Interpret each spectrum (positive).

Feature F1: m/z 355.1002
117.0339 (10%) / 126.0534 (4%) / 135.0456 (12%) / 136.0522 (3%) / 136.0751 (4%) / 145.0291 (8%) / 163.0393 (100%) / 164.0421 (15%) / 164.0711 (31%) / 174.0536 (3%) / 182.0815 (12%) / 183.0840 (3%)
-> [M+H]+ of C16H18O9; best candidate, uncertain: Chlorogenic Acid, O=C(C=Cc1ccc(O)c(O)c1)OC1CC(O)(C(=O)O)CC(O)C1O. Likely class: Cinnamic acids and derivatives. Confidence 0.57. It comes off at 0.5 min.
Fragment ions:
  117.0339 = C8H5O+
  145.0291 = C9H5O2+
  163.0393 = C9H7O3+
Possible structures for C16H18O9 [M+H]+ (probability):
  Chlorogenic Acid, O=C(C=Cc1ccc(O)c(O)c1)OC1CC(O)(C(=O)O)CC(O)C1O: 0.57
  1-Caffeoylquinic acid, O=C(C=Cc1ccc(O)c(O)c1)OC1(C(=O)O)CC(O)C(O)C(O)C1: 0.18
  Cryptochlorogenic acid, O=C(C=Cc1ccc(O)c(O)c1)OC1C(O)CC(O)(C(=O)O)CC1O: 0.06
  something else: 0.19

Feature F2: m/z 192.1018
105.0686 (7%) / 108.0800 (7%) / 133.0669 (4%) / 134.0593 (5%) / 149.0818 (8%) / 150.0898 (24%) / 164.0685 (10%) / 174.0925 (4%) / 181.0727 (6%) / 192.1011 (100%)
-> The ion is C11H14NO2+. A better scan would help confirm this. It comes off at 2.0 min.

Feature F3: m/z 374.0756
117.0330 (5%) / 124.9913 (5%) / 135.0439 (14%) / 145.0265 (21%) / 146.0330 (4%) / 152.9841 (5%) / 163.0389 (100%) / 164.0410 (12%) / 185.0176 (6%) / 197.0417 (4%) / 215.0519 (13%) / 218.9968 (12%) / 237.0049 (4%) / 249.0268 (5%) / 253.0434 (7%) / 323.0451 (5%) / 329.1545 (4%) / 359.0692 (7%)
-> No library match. Candidate ion formulas, none certain: C15H15F3N3O3S+, score 0.89. Top candidate: [M+H]+ of C15H14F3N3O3S. If C15H15F3N3O3S+: assigned ions: 249.0268 C12H4F3N2O+, 145.0265 C7H4F3+, 117.0330 C8H5O+. It comes off at 2.0 min.

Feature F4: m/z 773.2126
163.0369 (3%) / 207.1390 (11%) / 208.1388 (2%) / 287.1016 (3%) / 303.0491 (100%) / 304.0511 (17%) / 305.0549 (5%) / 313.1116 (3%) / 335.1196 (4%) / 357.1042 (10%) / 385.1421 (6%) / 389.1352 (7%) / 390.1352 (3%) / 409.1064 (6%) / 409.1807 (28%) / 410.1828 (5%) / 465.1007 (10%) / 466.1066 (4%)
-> [M+H]+ of C33H40O21; a weak lead is CC1OC(OCC2OC(Oc3cc(O)c4c(=O)c(OC5OC(CO)C(O)C(O)C5O)c(-c5ccc(O)c(O)c5)oc4c3)C(O)C(O)C2O)C(O)C(O)C1O or something close to it. Likely class: Flavonoids. Confidence 0.52. It comes off at 2.2 min.
Fragment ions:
  207.1390 = C13H19O2+
  303.0491 = C15H11O7+
  357.1042 = C12H21O12+
  385.1421 = C25H21O4+
  409.1064 = C26H17O5+
  409.1807 = C28H25O3+
  465.1007 = C21H21O12+

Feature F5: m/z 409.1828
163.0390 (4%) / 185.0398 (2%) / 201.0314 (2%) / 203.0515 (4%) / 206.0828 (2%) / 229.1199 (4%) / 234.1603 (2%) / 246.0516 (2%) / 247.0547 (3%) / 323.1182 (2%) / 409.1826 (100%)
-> Best ion formula, uncertain: C19H30NaO8+. Confidence 0.68. It comes off at 2.3 min.
Fragment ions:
  163.0390 = C9H7O3+
  203.0515 = C6H12NaO6+
  229.1199 = C13H18NaO2+
  409.1826 = precursor
Possible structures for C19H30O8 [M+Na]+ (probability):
  CC1=C(O)C(=O)CC(C)(C)C1C=CC(C)OC1OC(CO)C(O)C(O)C1O: 0.07
  CC1=C(C=CC(C)OC2OC(CO)C(O)C(O)C2O)C(C)(C)C(O)C(=O)C1: 0.04
  Macarangioside D, CC(C=CC1C(CO)=CC(=O)CC1(C)C)OC1OC(CO)C(O)C(O)C1O: 0.03
  something else: 0.86

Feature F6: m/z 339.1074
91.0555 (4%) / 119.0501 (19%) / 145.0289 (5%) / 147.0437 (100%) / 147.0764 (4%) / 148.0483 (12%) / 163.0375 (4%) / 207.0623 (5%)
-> [M+H]+ of C16H18O8; best candidate, uncertain: O=C(C=Cc1ccc(O)cc1)OC1CC(O)(C(=O)O)CC(O)C1O. Confidence 0.50. It comes off at 2.4 min.
Fragment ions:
  119.0501 = C8H7O+
  145.0289 = C9H5O2+
  147.0437 = C9H7O2+
Possible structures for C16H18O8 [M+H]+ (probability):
  O=C(C=Cc1ccc(O)cc1)OC1CC(O)(C(=O)O)CC(O)C1O: 0.50
  4-P-Coumaroylquinic acid, O=C(C=Cc1ccc(O)cc1)OC1C(O)CC(O)(C(=O)O)CC1O: 0.12
  something else: 0.38

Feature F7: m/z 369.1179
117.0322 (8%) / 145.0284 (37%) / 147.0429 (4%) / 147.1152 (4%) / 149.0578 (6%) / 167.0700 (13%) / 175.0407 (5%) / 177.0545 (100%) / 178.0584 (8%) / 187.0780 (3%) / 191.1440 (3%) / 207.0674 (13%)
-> Likely 4-Feruloylquinic acid, COc1cc(C=CC(=O)OC2C(O)CC(O)(C(=O)O)CC2O)ccc1O or a close isomer (C17H20O9, [M+H]+). Confidence 0.76. It comes off at 2.6 min.
Fragment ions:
  117.0322 = C8H5O+
  145.0284 = C9H5O2+
  147.0429 = C9H7O2+
  167.0700 = C9H11O3+
  177.0545 = C10H9O3+
Possible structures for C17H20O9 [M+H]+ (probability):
  4-Feruloylquinic acid, COc1cc(C=CC(=O)OC2C(O)CC(O)(C(=O)O)CC2O)ccc1O: 0.17
  3-O-Feruloylquinic acid, COc1cc(C=CC(=O)OC2CC(O)(C(=O)O)CC(O)C2O)ccc1O: 0.13
  Methyl chlorogenate, COC(=O)C1(O)CC(O)C(O)C(OC(=O)C=Cc2ccc(O)c(O)c2)C1: 0.09
  COc1cc(C=CC(=O)OC2CC(O)(OC=O)CC(O)C2O)ccc1O: 0.04
  something else: 0.57

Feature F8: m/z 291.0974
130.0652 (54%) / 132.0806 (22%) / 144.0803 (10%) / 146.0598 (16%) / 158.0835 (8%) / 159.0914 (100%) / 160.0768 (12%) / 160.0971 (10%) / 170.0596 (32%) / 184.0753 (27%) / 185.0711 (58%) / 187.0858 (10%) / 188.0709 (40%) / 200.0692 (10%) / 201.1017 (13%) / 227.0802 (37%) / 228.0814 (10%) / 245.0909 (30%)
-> [M+H]+ of C14H14N2O5; best candidate, uncertain: Malonyltryptophan, O=C(O)CC(=O)NC(Cc1c[nH]c2ccccc12)C(=O)O. Likely class: Carboxylic acids and derivatives. Confidence 0.67. It comes off at 2.6 min.
Fragment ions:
  130.0652 = C9H8N+
  132.0806 = C9H10N+
  144.0803 = C10H10N+
  146.0598 = C9H8NO+
  159.0914 = C10H11N2+
  160.0768 = C10H10NO+
  170.0596 = C11H8NO+
  184.0753 = C12H10NO+
  185.0711 = C11H9N2O+
  187.0858 = C11H11N2O+
  188.0709 = C11H10NO2+
  200.0692 = C12H10NO2+ (loss of C2H5NO3)
  201.1017 = C12H13N2O+ (loss of C2H2O4)
  227.0802 = C13H11N2O2+ (loss of CH2O2 + H2O)
  245.0909 = C13H13N2O3+ (loss of CH2O2)
Possible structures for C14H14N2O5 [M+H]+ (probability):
  Malonyltryptophan, O=C(O)CC(=O)NC(Cc1c[nH]c2ccccc12)C(=O)O: 0.67
  something else: 0.33

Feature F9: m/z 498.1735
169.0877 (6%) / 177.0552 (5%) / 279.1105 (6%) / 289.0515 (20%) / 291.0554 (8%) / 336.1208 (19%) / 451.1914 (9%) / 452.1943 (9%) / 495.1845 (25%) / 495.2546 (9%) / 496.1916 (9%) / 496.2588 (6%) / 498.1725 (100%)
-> The ion is C24H29NNaO9+. It comes off at 2.7 min.

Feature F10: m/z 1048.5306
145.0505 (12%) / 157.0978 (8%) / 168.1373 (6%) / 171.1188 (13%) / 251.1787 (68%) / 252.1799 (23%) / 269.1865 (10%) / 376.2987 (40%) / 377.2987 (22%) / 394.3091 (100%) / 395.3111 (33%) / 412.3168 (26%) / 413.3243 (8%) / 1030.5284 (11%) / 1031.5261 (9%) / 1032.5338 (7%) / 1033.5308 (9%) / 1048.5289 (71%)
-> Ion C50H82NO22+, likely [M+H]+ of C50H81NO22; structure open. Likely class: Steroids and steroid derivatives. Confidence 0.83. It comes off at 3.0 min.
Fragment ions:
  145.0505 = C6H9O4+
  168.1373 = C10H18NO+
  251.1787 = C19H23+
  376.2987 = C27H38N+
  394.3091 = C27H40NO+
  413.3243 = C24H45O5+
  1030.5284 = C50H80NO21+ (loss of H2O)
  1048.5289 = precursor

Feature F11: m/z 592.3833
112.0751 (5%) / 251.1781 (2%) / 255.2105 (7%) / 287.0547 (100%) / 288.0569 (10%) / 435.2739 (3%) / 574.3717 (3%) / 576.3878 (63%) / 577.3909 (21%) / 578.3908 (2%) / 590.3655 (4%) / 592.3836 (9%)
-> Best ion formula, uncertain: C33H54NO8+. Likely class: Steroids and steroid derivatives. Confidence 0.67. It comes off at 3.0 min.
Fragment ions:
  112.0751 = C6H10NO+
  255.2105 = C19H27+
  287.0547 = C15H11O6+
  592.3836 = precursor

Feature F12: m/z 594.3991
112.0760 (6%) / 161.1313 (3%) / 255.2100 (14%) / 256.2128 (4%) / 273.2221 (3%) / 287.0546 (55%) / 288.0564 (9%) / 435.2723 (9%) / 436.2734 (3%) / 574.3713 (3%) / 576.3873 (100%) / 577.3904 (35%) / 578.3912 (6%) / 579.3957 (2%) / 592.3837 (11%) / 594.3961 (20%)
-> Best ion formula, uncertain: C33H56NO8+. Likely class: Steroids and steroid derivatives. Confidence 0.85. It comes off at 3.0 min.
Fragment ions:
  112.0760 = C6H10NO+
  255.2100 = C19H27+
  287.0546 = C15H11O6+
  435.2723 = C25H39O6+
  576.3873 = C33H54NO7+ (loss of H2O)
  594.3961 = precursor

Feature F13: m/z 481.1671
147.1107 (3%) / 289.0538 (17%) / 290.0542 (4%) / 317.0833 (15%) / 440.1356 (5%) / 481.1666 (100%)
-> Ion C21H30NaO11+, likely [M+Na]+ of C21H30O11; structure open. A better scan would help confirm this. Confidence 0.91. It comes off at 3.1 min.
Fragment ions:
  317.0833 = C11H18NaO9+
  481.1666 = precursor

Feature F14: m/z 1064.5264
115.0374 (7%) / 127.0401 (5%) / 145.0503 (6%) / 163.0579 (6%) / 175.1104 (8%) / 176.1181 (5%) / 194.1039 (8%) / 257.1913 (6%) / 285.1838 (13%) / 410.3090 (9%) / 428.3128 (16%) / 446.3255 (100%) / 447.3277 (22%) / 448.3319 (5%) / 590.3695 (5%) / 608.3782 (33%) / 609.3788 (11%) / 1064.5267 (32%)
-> Ion C50H82NO23+, likely [M+H]+ of C50H81NO23; structure open. Likely class: Steroids and steroid derivatives. Confidence 0.81. It comes off at 3.1 min.
Fragment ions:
  127.0401 = C6H7O3+
  145.0503 = C6H9O4+
  175.1104 = C12H15O+
  257.1913 = C18H25O+
  285.1838 = C19H25O2+
  410.3090 = C20H44NO7+
  446.3255 = C27H44NO4+
  608.3782 = C33H54NO9+
  1064.5267 = precursor

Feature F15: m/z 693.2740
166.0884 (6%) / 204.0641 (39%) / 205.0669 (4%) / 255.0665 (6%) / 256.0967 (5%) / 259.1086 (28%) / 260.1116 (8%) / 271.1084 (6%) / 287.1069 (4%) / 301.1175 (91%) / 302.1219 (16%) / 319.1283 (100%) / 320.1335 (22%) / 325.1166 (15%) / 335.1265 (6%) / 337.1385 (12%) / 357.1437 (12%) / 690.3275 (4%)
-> Ion C35H41N4O11+, likely [M+H]+ of C35H40N4O11; structure open. Likely class: Tetrapyrroles and derivatives. Confidence 0.71. It comes off at 3.1 min.
Fragment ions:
  256.0967 = C15H14NO3+
  259.1086 = C14H15N2O3+
  271.1084 = C15H15N2O3+
  301.1175 = C16H17N2O4+
  319.1283 = C16H19N2O5+
  337.1385 = C16H21N2O6+
  357.1437 = C19H21N2O5+
Possible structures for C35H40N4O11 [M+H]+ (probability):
  COC(=O)C1C(=O)c2c([nH]c(Cc3[nH]c(C=O)c(C)c3CCO)c2C)C1c1[nH]c(C=C2NC(=O)C(C(O)CO)=C2CO)c(C)c1CCC(=O)O (in silico): 0.11
  something else: 0.89

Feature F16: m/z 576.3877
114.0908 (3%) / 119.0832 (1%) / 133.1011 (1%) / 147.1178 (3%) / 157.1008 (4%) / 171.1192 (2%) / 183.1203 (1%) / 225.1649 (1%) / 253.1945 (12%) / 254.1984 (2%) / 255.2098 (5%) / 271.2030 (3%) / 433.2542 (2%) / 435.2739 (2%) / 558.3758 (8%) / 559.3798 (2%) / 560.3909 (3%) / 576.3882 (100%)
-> Best ion formula, uncertain: C33H54NO7+. Confidence 0.69. It comes off at 3.2 min.
Fragment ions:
  114.0908 = C6H12NO+
  133.1011 = C10H13+
  147.1178 = C11H15+
  157.1008 = C12H13+
  225.1649 = C17H21+
  253.1945 = C19H25+
  255.2098 = C19H27+
  435.2739 = C25H39O6+
  558.3758 = C33H52NO6+ (loss of H2O)
  576.3882 = precursor
Possible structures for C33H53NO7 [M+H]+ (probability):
  3beta-{O-glucopyranosyloxy}-22alphaN-spirosol-5-ene, CC1CCC2(NC1)OC1CC3C4CC=C5CC(OC6OC(CO)C(O)C(O)C6O)CCC5(C)C4CCC3(C)C1C2C: 0.50
  something else: 0.50

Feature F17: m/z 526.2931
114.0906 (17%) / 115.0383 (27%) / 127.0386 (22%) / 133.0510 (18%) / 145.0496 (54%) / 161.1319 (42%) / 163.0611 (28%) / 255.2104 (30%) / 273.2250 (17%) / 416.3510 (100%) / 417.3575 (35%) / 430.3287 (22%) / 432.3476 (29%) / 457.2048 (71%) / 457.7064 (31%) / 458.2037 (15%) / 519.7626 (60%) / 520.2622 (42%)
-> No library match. Formula: undetermined. It comes off at 3.2 min.

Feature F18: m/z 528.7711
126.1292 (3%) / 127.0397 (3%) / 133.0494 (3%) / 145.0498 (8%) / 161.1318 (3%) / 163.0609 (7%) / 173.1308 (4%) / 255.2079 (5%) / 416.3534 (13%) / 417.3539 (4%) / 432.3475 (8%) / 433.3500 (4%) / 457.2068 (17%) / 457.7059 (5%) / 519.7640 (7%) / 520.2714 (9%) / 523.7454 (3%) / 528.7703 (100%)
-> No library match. Formula: undetermined. It comes off at 3.3 min.

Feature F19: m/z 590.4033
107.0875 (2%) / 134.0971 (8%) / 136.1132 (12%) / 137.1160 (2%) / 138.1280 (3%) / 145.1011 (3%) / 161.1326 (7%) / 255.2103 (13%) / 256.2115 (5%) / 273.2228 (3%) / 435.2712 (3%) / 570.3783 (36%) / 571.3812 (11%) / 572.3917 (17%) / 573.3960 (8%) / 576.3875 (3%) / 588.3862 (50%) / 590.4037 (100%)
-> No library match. Formula: undetermined. Losses from the precursor: H2O to 572.3917. Fragments with one fitting formula: 161.1326 C12H17+, 145.1011 C11H13+, 138.1280 C9H16N+, 136.1132 C9H14N+, 134.0971 C9H12N+. It comes off at 3.3 min.

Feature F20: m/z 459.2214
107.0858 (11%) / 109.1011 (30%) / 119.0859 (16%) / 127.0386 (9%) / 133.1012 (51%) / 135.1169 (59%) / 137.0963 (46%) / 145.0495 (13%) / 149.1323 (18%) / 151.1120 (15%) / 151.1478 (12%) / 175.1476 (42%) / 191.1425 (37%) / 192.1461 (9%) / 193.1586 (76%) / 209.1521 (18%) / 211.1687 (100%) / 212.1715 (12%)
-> [M+H]+ of C22H34O10; a weak lead is CC1=CC(=O)CC(C)(C)C1CCC(C)OC1OC(COC(=O)CC(=O)O)C(O)C(O)C1O or something close to it. Likely class: Fatty Acyls. Confidence 0.66. It comes off at 3.3 min.
Fragment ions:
  107.0858 = C8H11+
  109.1011 = C8H13+
  119.0859 = C9H11+
  127.0386 = C6H7O3+
  133.1012 = C10H13+
  135.1169 = C10H15+
  137.0963 = C9H13O+
  145.0495 = C6H9O4+
  149.1323 = C11H17+
  151.1120 = C10H15O+
  151.1478 = C11H19+
  175.1476 = C13H19+
  191.1425 = C13H19O+
  193.1586 = C13H21O+
  209.1521 = C13H21O2+
  211.1687 = C13H23O2+
Possible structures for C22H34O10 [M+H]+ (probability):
  CC1=CC(=O)CC(C)(C)C1CCC(C)OC1OC(COC(=O)CC(=O)O)C(O)C(O)C1O: 0.66
  something else: 0.34

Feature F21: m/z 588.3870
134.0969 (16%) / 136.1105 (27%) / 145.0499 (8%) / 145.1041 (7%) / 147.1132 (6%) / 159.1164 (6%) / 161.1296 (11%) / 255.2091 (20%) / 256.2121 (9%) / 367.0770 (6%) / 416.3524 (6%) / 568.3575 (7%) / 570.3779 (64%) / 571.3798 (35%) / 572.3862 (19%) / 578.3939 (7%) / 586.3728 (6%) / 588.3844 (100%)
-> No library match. Formula: undetermined. Losses from the precursor: H2O to 570.3779. Fragments with one fitting formula: 159.1164 C12H15+, 134.0969 C9H12N+. It comes off at 3.3 min.

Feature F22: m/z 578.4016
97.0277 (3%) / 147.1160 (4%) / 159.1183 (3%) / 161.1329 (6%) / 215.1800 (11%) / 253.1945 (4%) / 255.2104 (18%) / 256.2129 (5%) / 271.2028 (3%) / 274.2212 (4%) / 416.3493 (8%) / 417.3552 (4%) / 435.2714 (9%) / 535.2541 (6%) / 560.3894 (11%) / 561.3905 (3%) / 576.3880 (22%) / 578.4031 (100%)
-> Ion C33H56NO7+, likely [M+H]+ of C33H55NO7; structure open. Likely class: Steroids and steroid derivatives. Confidence 0.82. It comes off at 3.4 min.
Fragment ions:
  97.0277 = C5H5O2+
  147.1160 = C11H15+
  161.1329 = C12H17+
  215.1800 = C16H23+
  253.1945 = C19H25+
  255.2104 = C19H27+
  435.2714 = C25H39O6+
  578.4031 = precursor
Possible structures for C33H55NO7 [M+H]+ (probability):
  CC1CCC2(NC1)OC1CC3C4CCC5CC(OC6OC(CO)C(O)C(O)C6O)CCC5(C)C4CCC3(C)C1C2C: 0.47
  Capsicastrine, CC1CCC(C(C)C2C(O)CC3C4CC=C5CC(OC6OC(CO)C(O)C(O)C6O)CCC5(C)C4CCC32C)NC1: 0.19
  something else: 0.34

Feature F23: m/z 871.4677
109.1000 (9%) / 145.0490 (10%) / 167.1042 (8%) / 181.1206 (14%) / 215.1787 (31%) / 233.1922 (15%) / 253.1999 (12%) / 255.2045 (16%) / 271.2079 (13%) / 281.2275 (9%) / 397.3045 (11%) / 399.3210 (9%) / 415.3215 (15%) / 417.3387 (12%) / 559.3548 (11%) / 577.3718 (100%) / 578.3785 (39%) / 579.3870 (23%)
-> Ion C44H71O17+, likely [M+H]+ of C44H70O17; structure open. A better scan would help confirm this. Confidence 0.72. It comes off at 3.4 min.
Fragment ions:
  109.1000 = C8H13+
  145.0490 = C6H9O4+
  215.1787 = C16H23+
  281.2275 = C21H29+
  415.3215 = C27H43O3+
  417.3387 = C27H45O3+
  577.3718 = C33H53O8+
  579.3870 = C33H55O8+
Possible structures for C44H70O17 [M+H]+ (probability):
  CC1=C(CCC(C)COC2OC(CO)C(O)C(O)C2O)OC2CC3C4CC=C5CC(OC6OC(CO)C(OC7OCC(O)C(O)C7O)C(O)C6O)CCC5(C)C4CCC3(C)C12: 0.04
  Capsicoside C3, CC1CCC2(OC1)OC1CC3C4CC=C5CC(OC6OC(CO)C(OC7OC(CO)C(O)C(OC8OCC(O)C(O)C8O)C7O)C(O)C6O)CCC5(C)C4CCC3(C)C1C2C: 0.04
  CC1CCC2(OC1)OC1CC3C4CC=C5CC(OC6OC(CO)C(OC7OC(COC8OCC(O)C(O)C8O)C(O)C(O)C7O)C(O)C6O)CCC5(C)C4CCC3(C)C1C2C (in silico): 0.03
  something else: 0.89

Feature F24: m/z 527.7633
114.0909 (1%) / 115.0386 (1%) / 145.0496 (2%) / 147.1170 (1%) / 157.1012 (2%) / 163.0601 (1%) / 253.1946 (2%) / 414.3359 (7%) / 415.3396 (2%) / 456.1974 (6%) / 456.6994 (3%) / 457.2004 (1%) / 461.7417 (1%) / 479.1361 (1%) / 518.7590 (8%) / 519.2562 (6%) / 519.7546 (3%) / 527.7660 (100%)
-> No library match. Formula: undetermined. Fragments with one fitting formula: 157.1012 C12H13+, 147.1170 C11H15+, 115.0386 C5H7O3+. It comes off at 3.4 min.

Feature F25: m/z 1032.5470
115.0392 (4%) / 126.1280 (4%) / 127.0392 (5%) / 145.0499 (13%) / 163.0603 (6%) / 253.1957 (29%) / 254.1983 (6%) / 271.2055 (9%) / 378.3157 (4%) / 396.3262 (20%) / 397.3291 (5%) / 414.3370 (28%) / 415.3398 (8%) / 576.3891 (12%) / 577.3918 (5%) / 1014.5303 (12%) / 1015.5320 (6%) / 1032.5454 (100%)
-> Likely Dehydrotomatine, CC1CCC2(NC1)OC1CC3C4CC=C5CC(OC6OC(CO)C(OC7OC(CO)C(O)C(OC8OCC(O)C(O)C8O)C7OC7OC(CO)C(O)C(O)C7O)C(O)C6O)CCC5(C)C4CCC3(C)C1C2C or a close isomer (C50H81NO21, [M+H]+). Likely class: Steroids and steroid derivatives. Confidence 0.76. It comes off at 3.4 min.
Fragment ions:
  115.0392 = C5H7O3+
  126.1280 = C8H16N+
  127.0392 = C6H7O3+
  145.0499 = C6H9O4+
  163.0603 = C6H11O5+
  253.1957 = C19H25+
  271.2055 = C19H27O+
  378.3157 = C27H40N+
  396.3262 = C27H42NO+
  414.3370 = C27H44NO2+
  576.3891 = C33H54NO7+
  1014.5303 = C50H80NO20+ (loss of H2O)
  1032.5454 = precursor
Possible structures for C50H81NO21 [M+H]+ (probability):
  Dehydrotomatine, CC1CCC2(NC1)OC1CC3C4CC=C5CC(OC6OC(CO)C(OC7OC(CO)C(O)C(OC8OCC(O)C(O)C8O)C7OC7OC(CO)C(O)C(O)C7O)C(O)C6O)CCC5(C)C4CCC3(C)C1C2C: 0.44
  something else: 0.56

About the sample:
Organism or sample type: Solanum lycopersicum
Acquired on: maXis
Preparation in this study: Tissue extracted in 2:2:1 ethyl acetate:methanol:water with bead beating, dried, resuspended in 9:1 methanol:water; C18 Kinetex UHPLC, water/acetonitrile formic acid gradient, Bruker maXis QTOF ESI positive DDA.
Sample: material: petiole; method: maXis QTOF, C18, positive mode
Study: 3D Nightshade MaXis
